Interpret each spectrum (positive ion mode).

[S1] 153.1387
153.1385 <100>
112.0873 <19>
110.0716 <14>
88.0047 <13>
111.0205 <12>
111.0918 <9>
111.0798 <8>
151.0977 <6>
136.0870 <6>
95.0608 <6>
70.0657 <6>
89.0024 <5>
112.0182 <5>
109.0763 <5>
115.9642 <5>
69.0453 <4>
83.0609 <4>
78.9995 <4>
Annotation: Ion formula C9H17N2+; adduct and structure open. A better scan would help confirm this. RT 5.5 min.

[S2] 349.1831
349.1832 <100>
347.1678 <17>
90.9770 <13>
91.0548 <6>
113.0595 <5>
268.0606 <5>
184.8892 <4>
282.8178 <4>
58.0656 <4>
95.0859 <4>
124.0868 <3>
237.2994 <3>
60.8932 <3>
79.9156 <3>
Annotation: Ion formula C14H30NaO8+; adduct and structure open. Another ion of the same compound would help confirm this. RT 5.5 min.

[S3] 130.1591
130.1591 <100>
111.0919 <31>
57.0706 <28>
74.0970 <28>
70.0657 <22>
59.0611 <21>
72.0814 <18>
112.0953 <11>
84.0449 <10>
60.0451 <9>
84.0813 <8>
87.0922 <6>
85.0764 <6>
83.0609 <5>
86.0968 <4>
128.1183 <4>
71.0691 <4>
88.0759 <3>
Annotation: Tentative composition C8H20N+. RT 5.5 min.

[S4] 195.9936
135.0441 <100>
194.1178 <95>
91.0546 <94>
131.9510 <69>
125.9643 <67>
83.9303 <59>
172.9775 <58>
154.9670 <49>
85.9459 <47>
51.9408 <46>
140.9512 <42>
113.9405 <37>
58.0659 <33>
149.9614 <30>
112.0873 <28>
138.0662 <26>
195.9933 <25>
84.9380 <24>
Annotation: Likely inorganic or metal-containing ion. Confidence 0.80. RT 5.6 min.

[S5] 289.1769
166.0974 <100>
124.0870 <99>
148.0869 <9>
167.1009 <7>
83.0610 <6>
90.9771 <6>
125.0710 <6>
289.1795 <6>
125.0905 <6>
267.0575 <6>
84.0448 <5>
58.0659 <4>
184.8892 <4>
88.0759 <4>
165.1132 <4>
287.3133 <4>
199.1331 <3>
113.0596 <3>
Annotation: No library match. Candidate ion formulas, none certain: C14H21N6O+, score 0.48. Low-mass fragments fit 166.0974 C8H12N3O+, 148.0869 C8H10N3+, 125.0710 C6H9N2O+, 124.0870 C6H10N3+. RT 5.6 min.

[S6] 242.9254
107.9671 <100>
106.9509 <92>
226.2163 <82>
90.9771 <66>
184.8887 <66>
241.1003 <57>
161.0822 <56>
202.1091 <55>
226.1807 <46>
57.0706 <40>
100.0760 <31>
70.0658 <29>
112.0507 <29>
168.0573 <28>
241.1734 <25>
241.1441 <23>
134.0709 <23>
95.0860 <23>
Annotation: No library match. No confident formula. RT 5.6 min.

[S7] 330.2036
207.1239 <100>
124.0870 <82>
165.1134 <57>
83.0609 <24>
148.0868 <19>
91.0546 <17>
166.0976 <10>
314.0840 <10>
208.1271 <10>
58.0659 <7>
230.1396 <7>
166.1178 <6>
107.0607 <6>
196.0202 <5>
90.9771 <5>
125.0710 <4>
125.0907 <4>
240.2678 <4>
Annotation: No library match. No confident formula. Low-mass fragments fit 166.0976 C8H12N3O+, 165.1134 C8H13N4+, 124.0870 C6H10N3+, 107.0607 C6H7N2+, 91.0546 C7H7+, 83.0609 C4H7N2+. Often a marker: 91.0546 (benzyl or tropylium); isomers are possible. RT 5.6 min.

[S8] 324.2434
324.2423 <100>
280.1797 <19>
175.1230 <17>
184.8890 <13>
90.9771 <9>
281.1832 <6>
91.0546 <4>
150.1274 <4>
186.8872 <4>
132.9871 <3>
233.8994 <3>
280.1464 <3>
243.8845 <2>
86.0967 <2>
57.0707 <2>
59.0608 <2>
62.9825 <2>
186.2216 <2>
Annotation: Tentative composition C21H30N3+. RT 5.6 min.

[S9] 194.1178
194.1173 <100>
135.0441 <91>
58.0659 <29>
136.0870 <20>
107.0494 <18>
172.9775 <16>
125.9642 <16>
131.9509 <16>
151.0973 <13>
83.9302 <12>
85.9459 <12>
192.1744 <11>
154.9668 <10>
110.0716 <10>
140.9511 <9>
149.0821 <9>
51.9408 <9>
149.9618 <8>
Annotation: Ion C11H16NO2+, likely [M+H]+ of C11H15NO2; structure open. RT 5.6 min.

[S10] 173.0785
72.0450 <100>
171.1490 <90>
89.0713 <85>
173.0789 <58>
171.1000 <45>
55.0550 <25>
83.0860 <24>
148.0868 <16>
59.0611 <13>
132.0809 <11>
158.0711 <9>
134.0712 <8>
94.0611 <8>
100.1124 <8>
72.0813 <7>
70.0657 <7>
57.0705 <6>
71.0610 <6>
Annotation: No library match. No confident formula. Low-mass fragments fit 134.0712 C7H8N3+. RT 5.6 min.

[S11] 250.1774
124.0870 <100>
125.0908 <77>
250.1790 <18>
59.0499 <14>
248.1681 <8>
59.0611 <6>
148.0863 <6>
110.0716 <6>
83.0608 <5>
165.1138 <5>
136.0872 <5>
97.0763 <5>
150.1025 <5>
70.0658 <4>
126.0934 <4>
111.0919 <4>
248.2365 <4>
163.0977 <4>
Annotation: Tentative composition C11H20N7+. Confidence 0.50. RT 5.5 min.
Fragment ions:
59.0611 C2H7N2+
70.0658 C4H8N+
83.0608 C4H7N2+
97.0763 C5H9N2+
110.0716 C5H8N3+
111.0919 C6H11N2+
124.0870 C6H10N3+
136.0872 C7H10N3+
148.0863 C8H10N3+
150.1025 C8H12N3+
163.0977 C8H11N4+ loss of C3H9N3
165.1138 C8H13N4+ loss of C3H7N3
250.1790 C11H20N7+ (precursor)

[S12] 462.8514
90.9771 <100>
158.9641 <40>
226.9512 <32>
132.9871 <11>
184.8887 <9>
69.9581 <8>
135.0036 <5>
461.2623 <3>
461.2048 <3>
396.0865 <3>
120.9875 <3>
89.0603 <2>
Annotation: Likely salt cluster ion: C4H8O10Cl2Na6K+. Confidence 0.87. RT 5.6 min.

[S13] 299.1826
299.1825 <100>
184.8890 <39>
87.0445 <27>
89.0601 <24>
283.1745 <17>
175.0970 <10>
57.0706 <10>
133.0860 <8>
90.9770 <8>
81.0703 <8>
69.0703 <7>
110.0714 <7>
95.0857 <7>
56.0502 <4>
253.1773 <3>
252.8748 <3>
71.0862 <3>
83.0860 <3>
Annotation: Tentative composition C14H28NaO5+. Confidence 0.77. RT 5.5 min.
Ranked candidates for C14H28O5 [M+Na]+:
2,3,14-trihydroxytetradecanoic acid, O=C(O)C(O)C(O)CCCCCCCCCCCO: 0.19
other: 0.81
Fragment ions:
57.0706 C4H9+
69.0703 C5H9+
71.0862 C5H11+
81.0703 C6H9+
83.0860 C6H11+
87.0445 C4H7O2+
89.0601 C4H9O2+
95.0857 C7H11+
133.0860 C6H13O3+
175.0970 C8H15O4+
253.1773 C13H26NaO3+ loss of CH2O2
299.1825 C14H28NaO5+ (precursor)

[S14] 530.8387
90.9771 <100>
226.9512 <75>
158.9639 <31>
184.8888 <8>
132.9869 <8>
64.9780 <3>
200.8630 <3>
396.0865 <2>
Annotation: Likely salt cluster ion: C5H9O12Cl2Na7K+. Confidence 0.85. RT 5.6 min.

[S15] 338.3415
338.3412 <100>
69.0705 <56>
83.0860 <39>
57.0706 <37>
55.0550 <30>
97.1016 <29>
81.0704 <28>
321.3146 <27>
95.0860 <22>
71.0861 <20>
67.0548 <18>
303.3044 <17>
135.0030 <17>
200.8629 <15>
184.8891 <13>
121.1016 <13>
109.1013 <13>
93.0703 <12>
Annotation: Tentatively the lipid FA 22:1 amide (C22H43NO, [M+H]+). Confidence 0.57. RT 5.6 min.
Fragment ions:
55.0550 C4H7+
57.0706 C4H9+
67.0548 C5H7+
69.0705 C5H9+
71.0861 C5H11+
81.0704 C6H9+
83.0860 C6H11+
93.0703 C7H9+
95.0860 C7H11+
97.1016 C7H13+
109.1013 C8H13+
121.1016 C9H13+
303.3044 C22H39+ loss of H2O + NH3
321.3146 C22H41O+ loss of NH3
338.3412 C22H44NO+ (precursor)

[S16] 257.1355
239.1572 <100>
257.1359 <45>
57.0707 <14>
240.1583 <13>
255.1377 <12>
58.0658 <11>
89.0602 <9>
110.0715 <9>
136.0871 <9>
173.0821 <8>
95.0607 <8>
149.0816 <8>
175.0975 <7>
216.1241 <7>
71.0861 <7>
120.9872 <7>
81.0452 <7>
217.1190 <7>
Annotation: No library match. No confident formula. Low-mass fragments fit 136.0871 C7H10N3+, 110.0715 C5H8N3+, 89.0602 C4H9O2+, 71.0861 C5H11+. RT 5.5 min.

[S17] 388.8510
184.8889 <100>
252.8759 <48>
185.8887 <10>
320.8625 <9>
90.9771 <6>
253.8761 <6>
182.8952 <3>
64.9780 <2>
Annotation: Likely inorganic or metal-containing ion. Confidence 0.80. RT 5.6 min.

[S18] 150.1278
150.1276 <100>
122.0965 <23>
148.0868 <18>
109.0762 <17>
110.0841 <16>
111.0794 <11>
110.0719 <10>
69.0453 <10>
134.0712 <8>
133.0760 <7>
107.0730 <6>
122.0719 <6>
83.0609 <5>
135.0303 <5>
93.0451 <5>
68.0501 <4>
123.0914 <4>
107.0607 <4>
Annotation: Ion formula C10H16N+; adduct and structure open. RT 5.6 min.

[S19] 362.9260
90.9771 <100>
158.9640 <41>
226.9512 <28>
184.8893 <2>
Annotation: Likely inorganic or metal-containing ion. Confidence 0.80. RT 5.6 min.

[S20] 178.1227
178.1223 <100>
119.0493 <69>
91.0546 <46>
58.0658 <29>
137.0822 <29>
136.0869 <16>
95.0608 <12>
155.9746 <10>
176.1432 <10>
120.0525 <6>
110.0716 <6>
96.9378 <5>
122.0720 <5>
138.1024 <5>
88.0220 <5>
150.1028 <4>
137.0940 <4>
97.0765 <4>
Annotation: Ion C11H16NO+, likely [M]+ of C11H16NO; structure open. Confidence 0.81. RT 5.6 min.
Ranked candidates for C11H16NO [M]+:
trimethyl(phenacyl)azanium, C[N+](C)(C)CC(=O)c1ccccc1: 0.32
(3-formylphenyl)methyl-trimethylazanium, C[N+](C)(C)Cc1cccc(C=O)c1: 0.04
(2-formylphenyl)methyl-trimethylazanium, C[N+](C)(C)Cc1ccccc1C=O: 0.03
other: 0.61
Fragment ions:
58.0658 C3H8N+
91.0546 C7H7+ loss of C4H9NO
119.0493 C8H7O+ loss of C3H9N
178.1223 C11H16NO+ (precursor)

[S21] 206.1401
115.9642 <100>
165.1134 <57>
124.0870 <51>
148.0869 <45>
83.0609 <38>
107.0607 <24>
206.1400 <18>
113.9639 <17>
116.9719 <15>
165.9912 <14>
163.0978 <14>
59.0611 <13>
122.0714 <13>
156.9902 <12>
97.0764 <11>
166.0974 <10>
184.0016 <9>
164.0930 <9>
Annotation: Ion formula C10H16N5+; adduct and structure open. Confidence 0.90. RT 5.6 min.
Fragment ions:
59.0611 C2H7N2+
83.0609 C4H7N2+
97.0764 C5H9N2+
107.0607 C6H7N2+ loss of C4H9N3
122.0714 C6H8N3+ loss of C4H8N2
124.0870 C6H10N3+ loss of C4H6N2
148.0869 C8H10N3+ loss of C2H6N2
163.0978 C8H11N4+ loss of C2H5N
164.0930 C7H10N5+ loss of C3H6
165.1134 C8H13N4+ loss of C2H3N
206.1400 C10H16N5+ (precursor)

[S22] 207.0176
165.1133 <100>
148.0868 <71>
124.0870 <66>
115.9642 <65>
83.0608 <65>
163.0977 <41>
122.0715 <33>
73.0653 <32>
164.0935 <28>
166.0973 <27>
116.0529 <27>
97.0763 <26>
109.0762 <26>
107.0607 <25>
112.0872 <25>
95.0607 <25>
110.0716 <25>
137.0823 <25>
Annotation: Likely inorganic or metal-containing ion. A better scan would help confirm this. Confidence 0.78. RT 5.5 min.

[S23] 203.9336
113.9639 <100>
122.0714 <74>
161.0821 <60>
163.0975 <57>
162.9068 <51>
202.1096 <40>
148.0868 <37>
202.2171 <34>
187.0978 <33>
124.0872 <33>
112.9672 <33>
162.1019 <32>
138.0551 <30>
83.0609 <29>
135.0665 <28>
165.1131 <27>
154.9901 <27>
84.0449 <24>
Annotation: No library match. No confident formula. RT 5.6 min.

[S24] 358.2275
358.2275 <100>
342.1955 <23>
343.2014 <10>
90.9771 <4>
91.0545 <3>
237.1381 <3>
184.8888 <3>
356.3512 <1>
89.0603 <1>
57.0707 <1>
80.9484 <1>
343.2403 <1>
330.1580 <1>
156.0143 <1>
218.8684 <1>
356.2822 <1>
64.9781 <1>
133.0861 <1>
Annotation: Ion C24H28N3+, likely [M]+ of C24H28N3; structure open. Likely class: Benzene and substituted derivatives. Confidence 0.74. RT 5.6 min.
Ranked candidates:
CNc1ccc(C(=C2C=CC(=[N+](C)C)C=C2)c2ccc(N(C)C)cc2)cc1 as [M]+: 0.40
CNc1ccc(C(O)(c2ccc(N(C)C)cc2)c2ccc(N(C)C)cc2)cc1 as [M+H-H2O]+: 0.05
other: 0.55
Fragment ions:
57.0707 C4H9+
91.0545 C7H7+
237.1381 C16H17N2+
342.1955 C23H24N3+ loss of CH4
358.2275 C24H28N3+ (precursor)

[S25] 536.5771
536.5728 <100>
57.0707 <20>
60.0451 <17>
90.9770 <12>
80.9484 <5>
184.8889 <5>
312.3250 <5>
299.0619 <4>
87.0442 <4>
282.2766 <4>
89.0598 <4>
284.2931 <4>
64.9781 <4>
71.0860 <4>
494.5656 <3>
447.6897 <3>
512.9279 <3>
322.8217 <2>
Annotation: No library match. No confident formula. Low-mass fragments fit 89.0598 C4H9O2+, 87.0442 C4H7O2+, 71.0860 C5H11+. Often a marker: 89.0598 (polyethylene glycol unit); isomers are possible. RT 5.5 min.

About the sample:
Species: Mus musculus
Acquired on: Q Exactive
Sample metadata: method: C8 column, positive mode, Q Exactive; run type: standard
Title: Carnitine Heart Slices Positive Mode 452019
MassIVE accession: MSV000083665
